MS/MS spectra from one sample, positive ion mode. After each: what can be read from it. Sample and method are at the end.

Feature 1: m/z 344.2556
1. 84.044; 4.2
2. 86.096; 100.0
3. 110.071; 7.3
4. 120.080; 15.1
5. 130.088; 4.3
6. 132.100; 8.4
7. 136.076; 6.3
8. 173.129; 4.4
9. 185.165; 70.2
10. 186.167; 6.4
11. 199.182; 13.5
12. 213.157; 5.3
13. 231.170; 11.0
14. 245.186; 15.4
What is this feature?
Tentatively Val-Leu-Ile, CCC(C)C(NC(=O)C(CC(C)C)NC(=O)C(N)C(C)C)C(=O)O or a related isomer (C17H33N3O4, [M+H]+). Likely class: Polypeptides. (p = 0.51). Retention time: 241 s.
Fragment ions: 84.044 C4H6NO+; 86.096 C5H12N+; 110.071 C5H8N3+; 120.080 C8H10N+; 136.076 C8H10NO+; 173.129 C8H17N2O2+; 185.165 C10H21N2O+; 231.170 C11H23N2O3+; 245.186 C12H25N2O3+ (loss of C5H9NO)

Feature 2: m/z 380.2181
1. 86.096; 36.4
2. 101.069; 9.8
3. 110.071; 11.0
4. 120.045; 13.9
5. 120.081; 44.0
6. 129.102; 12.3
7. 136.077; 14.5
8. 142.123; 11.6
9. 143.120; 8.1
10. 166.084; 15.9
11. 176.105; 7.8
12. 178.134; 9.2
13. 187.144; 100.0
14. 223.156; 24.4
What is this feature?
Tentatively Thr-Ile-Phe, CCC(C)C(NC(=O)C(N)C(C)O)C(=O)NC(Cc1ccccc1)C(=O)O or a related isomer (C19H29N3O5, [M+H]+). Likely class: Polypeptides. (p = 0.52). Retention time: 245 s.
Chance of each structure for C19H29N3O5 [M+H]+: Thr-Ile-Phe, CCC(C)C(NC(=O)C(N)C(C)O)C(=O)NC(Cc1ccccc1)C(=O)O (0.08); Ile-Thr-Phe, CCC(C)C(N)C(=O)NC(C(=O)NC(Cc1ccccc1)C(=O)O)C(C)O (0.05); Leu-Thr-Phe, CC(C)CC(N)C(=O)NC(C(=O)NC(Cc1ccccc1)C(=O)O)C(C)O (0.04); Thr-Leu-Phe, CC(C)CC(NC(=O)C(N)C(C)O)C(=O)NC(Cc1ccccc1)C(=O)O (0.04); none of these (0.79)
Fragment ions: 86.096 C5H12N+; 110.071 C5H8N3+; 120.045 C7H6NO+; 120.081 C8H10N+; 129.102 C6H13N2O+; 142.123 C8H16NO+; 178.134 C10H16N3+; 187.144 C9H19N2O2+; 223.156 C13H21NO2+•

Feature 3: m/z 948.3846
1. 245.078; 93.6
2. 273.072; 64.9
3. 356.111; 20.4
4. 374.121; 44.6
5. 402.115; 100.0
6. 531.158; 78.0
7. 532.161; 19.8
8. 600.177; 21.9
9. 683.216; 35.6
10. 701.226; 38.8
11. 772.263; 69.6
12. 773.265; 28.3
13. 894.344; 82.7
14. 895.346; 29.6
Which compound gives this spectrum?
No confident match or formula. Retention time: 238 s.

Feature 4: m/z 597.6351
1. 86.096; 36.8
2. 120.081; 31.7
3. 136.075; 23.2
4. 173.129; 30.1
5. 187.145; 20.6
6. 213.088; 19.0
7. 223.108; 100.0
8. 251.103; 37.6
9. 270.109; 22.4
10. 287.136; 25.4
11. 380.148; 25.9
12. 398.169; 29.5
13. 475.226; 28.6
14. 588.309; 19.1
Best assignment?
Fragments with one fitting formula: 120.081 C8H10N+, 86.096 C5H12N+. Commonly read as 120.081 (phenylalanine immonium), 86.096 (leucine or isoleucine immonium), though other structures fit. Retention time: 250 s.

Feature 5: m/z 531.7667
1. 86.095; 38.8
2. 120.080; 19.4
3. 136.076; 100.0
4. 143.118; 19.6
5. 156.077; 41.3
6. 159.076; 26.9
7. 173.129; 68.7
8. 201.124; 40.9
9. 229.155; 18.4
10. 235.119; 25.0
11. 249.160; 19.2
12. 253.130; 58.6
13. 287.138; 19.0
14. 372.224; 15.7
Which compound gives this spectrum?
Fragments with one fitting formula: 159.076 C6H11N2O3+, 143.118 C7H15N2O+, 136.076 C8H10NO+, 120.080 C8H10N+. Commonly read as 136.076 (tyrosine immonium), 120.080 (phenylalanine immonium), though other structures fit. Retention time: 234 s.

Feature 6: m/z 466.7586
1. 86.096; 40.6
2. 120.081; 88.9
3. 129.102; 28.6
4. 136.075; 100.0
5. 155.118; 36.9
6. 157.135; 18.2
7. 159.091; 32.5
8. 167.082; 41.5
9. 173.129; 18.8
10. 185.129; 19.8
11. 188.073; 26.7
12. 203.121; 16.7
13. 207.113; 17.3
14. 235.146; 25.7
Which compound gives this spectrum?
Fragments with one fitting formula: 159.091 C10H11N2+, 155.118 C8H15N2O+, 136.075 C8H10NO+, 129.102 C6H13N2O+, 120.081 C8H10N+, 86.096 C5H12N+. Commonly read as 159.091 (tryptophan immonium), 136.075 (tyrosine immonium), 120.081 (phenylalanine immonium), though other structures fit. Retention time: 236 s.

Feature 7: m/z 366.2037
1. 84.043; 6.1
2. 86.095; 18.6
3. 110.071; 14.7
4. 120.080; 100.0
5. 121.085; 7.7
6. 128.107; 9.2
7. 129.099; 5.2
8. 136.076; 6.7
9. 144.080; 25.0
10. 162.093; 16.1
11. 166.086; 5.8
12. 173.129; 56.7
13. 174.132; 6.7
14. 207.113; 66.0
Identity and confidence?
C18H28N3O5+; most likely C18H27N3O5 as [M+H]+. No structure assigned. Likely class: Polypeptides. A better scan would help confirm this. (p = 0.88). Retention time: 243 s.
Chance of each structure for C18H27N3O5 [M+H]+: Leu-Ser-Phe, CC(C)CC(N)C(=O)NC(CO)C(=O)NC(Cc1ccccc1)C(=O)O (0.17); Ile-Ser-Phe, CCC(C)C(N)C(=O)NC(CO)C(=O)NC(Cc1ccccc1)C(=O)O (0.07); none of these (0.76)
Fragment ions: 86.095 C5H12N+; 110.071 C5H8N3+; 120.080 C8H10N+; 128.107 C7H14NO+; 136.076 C8H10NO+; 144.080 C10H10N+; 166.086 C9H12NO2+; 173.129 C8H17N2O2+; 207.113 C11H15N2O2+

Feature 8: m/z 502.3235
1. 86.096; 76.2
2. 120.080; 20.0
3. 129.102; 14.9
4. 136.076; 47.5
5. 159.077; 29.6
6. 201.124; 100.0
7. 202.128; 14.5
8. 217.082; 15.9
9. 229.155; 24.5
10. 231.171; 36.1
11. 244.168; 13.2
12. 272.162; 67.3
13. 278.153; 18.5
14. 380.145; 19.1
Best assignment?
C23H44N5O7+; most likely C23H43N5O7 as [M+H]+. No structure assigned. (p = 0.75). Retention time: 249 s.
Fragment ions: 86.096 C5H12N+; 120.080 C8H10N+; 129.102 C6H13N2O+; 136.076 C8H10NO+; 159.077 C6H11N2O3+; 201.124 C9H17N2O3+; 217.082 C8H13N2O5+; 229.155 C11H21N2O3+; 231.171 C14H21N3+•

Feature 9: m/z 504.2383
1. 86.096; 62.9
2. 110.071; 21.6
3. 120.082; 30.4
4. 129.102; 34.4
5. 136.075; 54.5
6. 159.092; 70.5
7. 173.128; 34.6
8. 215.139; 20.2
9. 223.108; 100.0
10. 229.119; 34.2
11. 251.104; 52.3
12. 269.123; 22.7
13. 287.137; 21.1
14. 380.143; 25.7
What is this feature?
Fragments with one fitting formula: 173.128 C8H17N2O2+, 129.102 C6H13N2O+, 110.071 C5H8N3+, 86.096 C5H12N+. Commonly read as 110.071 (histidine immonium), 86.096 (leucine or isoleucine immonium), though other structures fit. Retention time: 235 s.

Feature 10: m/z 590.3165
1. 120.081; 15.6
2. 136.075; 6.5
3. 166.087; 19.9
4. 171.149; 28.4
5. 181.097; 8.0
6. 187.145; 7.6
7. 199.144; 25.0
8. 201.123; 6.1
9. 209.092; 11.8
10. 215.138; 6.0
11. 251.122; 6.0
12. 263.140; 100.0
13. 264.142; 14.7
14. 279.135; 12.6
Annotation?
Fragments with one fitting formula: 171.149 C9H19N2O+, 166.087 C9H12NO2+, 120.081 C8H10N+. Commonly read as 120.081 (phenylalanine immonium), though other structures fit. Retention time: 243 s.

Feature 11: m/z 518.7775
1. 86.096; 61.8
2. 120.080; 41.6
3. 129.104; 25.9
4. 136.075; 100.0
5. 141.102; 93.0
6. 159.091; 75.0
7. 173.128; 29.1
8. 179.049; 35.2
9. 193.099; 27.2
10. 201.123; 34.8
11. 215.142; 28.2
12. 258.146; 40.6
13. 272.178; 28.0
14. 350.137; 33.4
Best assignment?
Fragments with one fitting formula: 173.128 C8H17N2O2+, 159.091 C10H11N2+, 141.102 C7H13N2O+, 136.075 C8H10NO+, 120.080 C8H10N+, 86.096 C5H12N+. Commonly read as 159.091 (tryptophan immonium), 136.075 (tyrosine immonium), 120.080 (phenylalanine immonium), though other structures fit. Retention time: 239 s.

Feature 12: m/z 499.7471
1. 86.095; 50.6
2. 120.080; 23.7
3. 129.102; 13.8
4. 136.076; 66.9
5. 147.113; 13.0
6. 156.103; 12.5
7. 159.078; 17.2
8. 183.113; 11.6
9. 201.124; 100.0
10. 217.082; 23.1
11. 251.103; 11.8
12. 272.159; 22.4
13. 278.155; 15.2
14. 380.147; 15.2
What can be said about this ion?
Fragments with one fitting formula: 147.113 C6H15N2O2+, 136.076 C8H10NO+, 129.102 C6H13N2O+, 120.080 C8H10N+. Commonly read as 136.076 (tyrosine immonium), 120.080 (phenylalanine immonium), though other structures fit. Retention time: 251 s.

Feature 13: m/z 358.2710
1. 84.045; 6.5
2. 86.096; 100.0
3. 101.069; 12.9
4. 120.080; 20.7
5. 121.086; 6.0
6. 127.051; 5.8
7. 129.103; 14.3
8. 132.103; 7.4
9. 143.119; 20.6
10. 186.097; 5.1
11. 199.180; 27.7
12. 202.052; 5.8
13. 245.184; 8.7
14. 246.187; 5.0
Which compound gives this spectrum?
Tentatively Leu-Leu-Ile, CCC(C)C(NC(=O)C(CC(C)C)NC(=O)C(N)CC(C)C)C(=O)O or a related isomer (C18H35N3O4, [M+H]+). A better scan would help confirm this. (p = 0.50). Retention time: 252 s.
Chance of each structure for C18H35N3O4 [M+H]+: Leu-leu-leu, CC(C)CC(N)C(=O)NC(CC(C)C)C(=O)NC(CC(C)C)C(=O)O (0.12); Leu-Leu-Ile, CCC(C)C(NC(=O)C(CC(C)C)NC(=O)C(N)CC(C)C)C(=O)O (0.03); Ile-Ile-Ile, CCC(C)C(N)C(=O)NC(C(=O)NC(C(=O)O)C(C)CC)C(C)CC (0.03); none of these (0.82)
Fragment ions: 86.096 C5H12N+; 120.080 C8H10N+; 199.180 C11H23N2O+; 245.184 C12H25N2O3+

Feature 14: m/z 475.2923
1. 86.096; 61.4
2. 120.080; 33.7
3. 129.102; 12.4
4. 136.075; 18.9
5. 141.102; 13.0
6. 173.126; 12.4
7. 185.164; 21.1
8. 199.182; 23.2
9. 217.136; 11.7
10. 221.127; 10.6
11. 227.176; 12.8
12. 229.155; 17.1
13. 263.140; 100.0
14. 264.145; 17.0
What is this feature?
Ion formula probably C25H39N4O5+. (p = 0.68). Retention time: 257 s.
Fragment ions: 86.096 C5H12N+; 120.080 C8H10N+; 129.102 C6H13N2O+; 136.075 C8H10NO+; 141.102 C7H13N2O+; 185.164 C10H21N2O+; 221.127 C12H17N2O2+; 227.176 C12H23N2O2+; 229.155 C11H21N2O3+

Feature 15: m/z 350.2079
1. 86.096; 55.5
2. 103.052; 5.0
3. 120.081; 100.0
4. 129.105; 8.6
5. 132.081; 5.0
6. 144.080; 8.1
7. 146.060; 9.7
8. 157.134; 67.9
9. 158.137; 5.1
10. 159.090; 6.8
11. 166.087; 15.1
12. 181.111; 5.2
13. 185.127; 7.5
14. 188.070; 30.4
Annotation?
Tentatively Ala-Leu-Phe, CC(C)CC(NC(=O)C(C)N)C(=O)NC(Cc1ccccc1)C(=O)O or a related isomer (C18H27N3O4, [M+H]+). Likely class: Polypeptides. (p = 0.53). Retention time: 247 s.
Chance of each structure for C18H27N3O4 [M+H]+: Ala-Leu-Phe, CC(C)CC(NC(=O)C(C)N)C(=O)NC(Cc1ccccc1)C(=O)O (0.40); Ala-Ile-Phe, CCC(C)C(NC(=O)C(C)N)C(=O)NC(Cc1ccccc1)C(=O)O (0.04); Ala-Phe-Leu, CC(C)CC(NC(=O)C(Cc1ccccc1)NC(=O)C(C)N)C(=O)O (0.03); none of these (0.53)
Fragment ions: 86.096 C5H12N+; 120.081 C8H10N+; 144.080 C10H10N+; 146.060 C9H8NO+; 166.087 C9H12NO2+; 185.127 C9H17N2O2+; 188.070 C11H10NO2+

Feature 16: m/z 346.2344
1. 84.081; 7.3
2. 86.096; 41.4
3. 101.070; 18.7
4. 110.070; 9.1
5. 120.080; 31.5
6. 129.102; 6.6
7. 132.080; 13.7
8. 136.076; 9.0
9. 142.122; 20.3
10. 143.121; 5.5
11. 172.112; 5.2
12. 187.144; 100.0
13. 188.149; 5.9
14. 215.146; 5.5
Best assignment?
Tentatively Thr-Leu-Ile, CCC(C)C(NC(=O)C(CC(C)C)NC(=O)C(N)C(C)O)C(=O)O or a related isomer (C16H31N3O5, [M+H]+). Likely class: Polypeptides. (p = 0.50). Retention time: 235 s.
Chance of each structure for C16H31N3O5 [M+H]+: Thr-Ile-Leu, CCC(C)C(NC(=O)C(N)C(C)O)C(=O)NC(CC(C)C)C(=O)O (0.10); Thr-Ile-Ile, CCC(C)C(NC(=O)C(NC(=O)C(N)C(C)O)C(C)CC)C(=O)O (0.08); Thr-Leu-Ile, CCC(C)C(NC(=O)C(CC(C)C)NC(=O)C(N)C(C)O)C(=O)O (0.05); Thr-Leu-Leu, CC(C)CC(NC(=O)C(CC(C)C)NC(=O)C(N)C(C)O)C(=O)O (0.04); none of these (0.73)
Fragment ions: 84.081 C5H10N+; 86.096 C5H12N+; 101.070 C4H9N2O+; 110.070 C5H8N3+; 120.080 C8H10N+; 129.102 C6H13N2O+; 132.080 C9H10N+; 136.076 C8H10NO+; 142.122 C8H16NO+; 172.112 C12H14N+; 187.144 C9H19N2O2+

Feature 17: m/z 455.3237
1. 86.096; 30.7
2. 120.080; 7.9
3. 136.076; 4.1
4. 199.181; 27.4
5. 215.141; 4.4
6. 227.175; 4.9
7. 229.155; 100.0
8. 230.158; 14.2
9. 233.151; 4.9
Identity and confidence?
Ion formula probably C23H43N4O5+. A better scan would help confirm this. Retention time: 255 s.

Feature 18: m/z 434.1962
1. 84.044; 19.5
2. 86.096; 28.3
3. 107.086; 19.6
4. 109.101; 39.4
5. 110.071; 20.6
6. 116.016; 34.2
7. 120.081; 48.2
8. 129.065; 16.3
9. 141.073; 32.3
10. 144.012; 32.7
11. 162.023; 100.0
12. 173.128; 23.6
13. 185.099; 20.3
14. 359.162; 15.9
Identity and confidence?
C18H32N3O7S+; most likely C18H31N3O7S as [M+H]+. No structure assigned. Likely class: Carboxylic acids and derivatives. (p = 0.93). Retention time: 243 s.
Chance of each structure for C18H31N3O7S [M+H]+: CCCCCC(CC=O)SCC(NC(=O)CCC(N)C(=O)O)C(=O)NCC(=O)O (0.30); none of these (0.70)
Fragment ions: 84.044 C4H6NO+; 86.096 C5H12N+; 107.086 C8H11+; 109.101 C8H13+; 110.071 C5H8N3+; 116.016 C4H6NOS+; 120.081 C8H10N+; 129.065 C5H9N2O2+; 141.073 C8H13S+; 144.012 C5H6NO2S+; 173.128 C8H17N2O2+; 185.099 C10H17OS+; 359.162 C16H27N2O5S+ (loss of C2H5NO2)

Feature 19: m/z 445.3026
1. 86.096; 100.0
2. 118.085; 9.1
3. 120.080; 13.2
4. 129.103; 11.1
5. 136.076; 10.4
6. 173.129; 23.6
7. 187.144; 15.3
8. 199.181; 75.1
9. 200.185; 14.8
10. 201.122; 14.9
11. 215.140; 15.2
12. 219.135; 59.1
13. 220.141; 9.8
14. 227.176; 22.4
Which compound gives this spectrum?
C21H41N4O6+; most likely C21H40N4O6 as [M+H]+. No structure assigned. Retention time: 236 s.

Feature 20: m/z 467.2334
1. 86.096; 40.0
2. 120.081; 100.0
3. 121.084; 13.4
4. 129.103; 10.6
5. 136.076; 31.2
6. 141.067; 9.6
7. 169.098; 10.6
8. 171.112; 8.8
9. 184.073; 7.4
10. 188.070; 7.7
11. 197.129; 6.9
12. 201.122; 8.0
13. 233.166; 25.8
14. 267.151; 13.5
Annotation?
Fragments with one fitting formula: 171.112 C8H15N2O2+, 136.076 C8H10NO+, 120.081 C8H10N+, 86.096 C5H12N+. Commonly read as 136.076 (tyrosine immonium), 120.081 (phenylalanine immonium), though other structures fit. Retention time: 247 s.

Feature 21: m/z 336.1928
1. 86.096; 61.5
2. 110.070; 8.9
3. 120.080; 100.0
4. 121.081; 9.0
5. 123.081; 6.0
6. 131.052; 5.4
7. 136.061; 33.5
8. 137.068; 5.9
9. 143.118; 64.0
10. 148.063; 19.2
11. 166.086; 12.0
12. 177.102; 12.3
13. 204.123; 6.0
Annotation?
Tentatively Gly-Leu-Phe, CC(C)CC(NC(=O)CN)C(=O)NC(Cc1ccccc1)C(=O)O or a related isomer (C17H25N3O4, [M+H]+). (p = 0.52). Retention time: 246 s.
Chance of each structure for C17H25N3O4 [M+H]+: Gly-Ile-Phe, CCC(C)C(NC(=O)CN)C(=O)NC(Cc1ccccc1)C(=O)O (0.22); Gly-Leu-Phe, CC(C)CC(NC(=O)CN)C(=O)NC(Cc1ccccc1)C(=O)O (0.19); none of these (0.59)
Fragment ions: 86.096 C5H12N+; 110.070 C5H8N3+; 120.080 C8H10N+; 136.061 C4H10NO4+; 143.118 C7H15N2O+; 148.063 C8H8N2O+•; 166.086 C9H12NO2+; 177.102 C10H13N2O+; 204.123 C9H18NO4+

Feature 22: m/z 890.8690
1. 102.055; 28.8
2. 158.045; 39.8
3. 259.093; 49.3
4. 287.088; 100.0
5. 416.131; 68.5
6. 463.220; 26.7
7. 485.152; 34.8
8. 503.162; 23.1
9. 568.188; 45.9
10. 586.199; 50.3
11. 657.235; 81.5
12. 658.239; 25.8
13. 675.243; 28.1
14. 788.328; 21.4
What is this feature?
Fragments with one fitting formula: 102.055 C4H8NO2+. Retention time: 238 s.

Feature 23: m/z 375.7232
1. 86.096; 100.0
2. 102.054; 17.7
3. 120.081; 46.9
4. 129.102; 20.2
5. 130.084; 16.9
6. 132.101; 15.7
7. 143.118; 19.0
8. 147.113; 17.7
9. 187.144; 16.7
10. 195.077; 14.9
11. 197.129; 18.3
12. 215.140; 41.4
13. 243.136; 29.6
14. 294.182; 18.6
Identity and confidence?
Fragments with one fitting formula: 147.113 C6H15N2O2+, 143.118 C7H15N2O+, 132.101 C6H14NO2+, 120.081 C8H10N+, 102.054 C4H8NO2+, 86.096 C5H12N+. Commonly read as 120.081 (phenylalanine immonium), 86.096 (leucine or isoleucine immonium), though other structures fit. Retention time: 239 s.

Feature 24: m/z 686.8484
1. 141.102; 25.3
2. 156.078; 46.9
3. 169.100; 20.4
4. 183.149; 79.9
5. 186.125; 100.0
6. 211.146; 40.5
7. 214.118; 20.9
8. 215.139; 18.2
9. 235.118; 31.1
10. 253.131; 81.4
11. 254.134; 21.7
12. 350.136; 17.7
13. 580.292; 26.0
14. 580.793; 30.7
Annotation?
Fragments with one fitting formula: 169.100 C13H13+, 141.102 C7H13N2O+. Retention time: 246 s.

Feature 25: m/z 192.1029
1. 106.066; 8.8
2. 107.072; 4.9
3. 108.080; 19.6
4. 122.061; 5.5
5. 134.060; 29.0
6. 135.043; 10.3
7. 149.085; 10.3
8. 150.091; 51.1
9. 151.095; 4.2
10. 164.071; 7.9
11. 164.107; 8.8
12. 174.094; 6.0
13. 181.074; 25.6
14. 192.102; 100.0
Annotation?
Ion formula C11H14NO2+; adduct and structure open. A better scan would help confirm this. (p = 0.92). Retention time: 237 s.
Fragment ions: 108.080 C7H10N+ (loss of C4H4O2); 122.061 C7H8NO+ (loss of C4H6O); 134.060 C8H8NO+ (loss of C3H6O); 135.043 C8H7O2+ (loss of C3H7N); 150.091 C9H12NO+ (loss of C2H2O); 164.071 C9H10NO2+ (loss of C2H4); 164.107 C10H14NO+ (loss of CO); 192.102 C11H14NO2+ precursor

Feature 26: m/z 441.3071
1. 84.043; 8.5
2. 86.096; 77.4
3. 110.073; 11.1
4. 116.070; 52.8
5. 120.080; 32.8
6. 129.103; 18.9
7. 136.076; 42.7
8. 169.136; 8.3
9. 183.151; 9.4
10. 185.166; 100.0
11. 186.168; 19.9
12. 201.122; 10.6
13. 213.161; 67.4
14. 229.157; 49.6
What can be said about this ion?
C22H41N4O5+; most likely C22H40N4O5 as [M+H]+. No structure assigned. A better scan would help confirm this. (p = 0.90). Retention time: 251 s.
Fragment ions: 84.043 C4H6NO+; 86.096 C5H12N+; 116.070 C5H10NO2+; 120.080 C8H10N+; 136.076 C8H10NO+; 229.157 C14H19N3+•

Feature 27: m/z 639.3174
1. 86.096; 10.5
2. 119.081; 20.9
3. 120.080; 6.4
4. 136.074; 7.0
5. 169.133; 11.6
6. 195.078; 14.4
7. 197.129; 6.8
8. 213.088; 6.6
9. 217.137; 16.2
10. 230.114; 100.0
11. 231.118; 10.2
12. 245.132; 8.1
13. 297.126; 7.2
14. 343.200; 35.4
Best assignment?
C29H47N6O8S+; most likely C29H46N6O8S as [M+H]+. No structure assigned. (p = 0.76). Retention time: 255 s.
Chance of each structure for C29H46N6O8S [M+H]+: CCC(C)C(NC(=O)C(CCC(N)=O)NC(=O)C(N)C(C)O)C(=O)NC(CCSC)C(=O)NC(Cc1ccccc1)C(=O)O (0.44); none of these (0.56)
Fragment ions: 86.096 C5H12N+; 119.081 C4H11N2O2+; 120.080 C8H10N+; 169.133 C9H17N2O+; 197.129 C10H17N2O2+; 213.088 C10H9N6+; 217.137 C10H21N2OS+

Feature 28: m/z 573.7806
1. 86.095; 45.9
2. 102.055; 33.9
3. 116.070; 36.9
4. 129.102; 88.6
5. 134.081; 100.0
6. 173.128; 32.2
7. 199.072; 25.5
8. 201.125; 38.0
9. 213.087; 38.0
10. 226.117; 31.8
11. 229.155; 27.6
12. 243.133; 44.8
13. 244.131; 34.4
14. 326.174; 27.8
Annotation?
Fragments with one fitting formula: 134.081 C5H12NO3+, 129.102 C6H13N2O+, 116.070 C5H10NO2+, 102.055 C4H8NO2+. Retention time: 233 s.

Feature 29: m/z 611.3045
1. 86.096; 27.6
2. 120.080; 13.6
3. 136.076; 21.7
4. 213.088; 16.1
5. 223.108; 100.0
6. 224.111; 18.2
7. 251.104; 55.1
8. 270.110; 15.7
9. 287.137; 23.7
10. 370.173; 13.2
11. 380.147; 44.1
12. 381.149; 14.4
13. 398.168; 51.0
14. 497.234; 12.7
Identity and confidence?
Fragments with one fitting formula: 136.076 C8H10NO+, 120.080 C8H10N+, 86.096 C5H12N+. Commonly read as 136.076 (tyrosine immonium), 86.096 (leucine or isoleucine immonium), though other structures fit. Retention time: 248 s.

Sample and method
Organism: Kyphosus vaigiensis
Acquired on: maXis
Preparation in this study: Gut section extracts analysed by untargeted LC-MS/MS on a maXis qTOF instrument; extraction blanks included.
Run details: setting: farmed; material: pyloric caeca; treatment: mixed Sargassum and Gracilaria diet
Title: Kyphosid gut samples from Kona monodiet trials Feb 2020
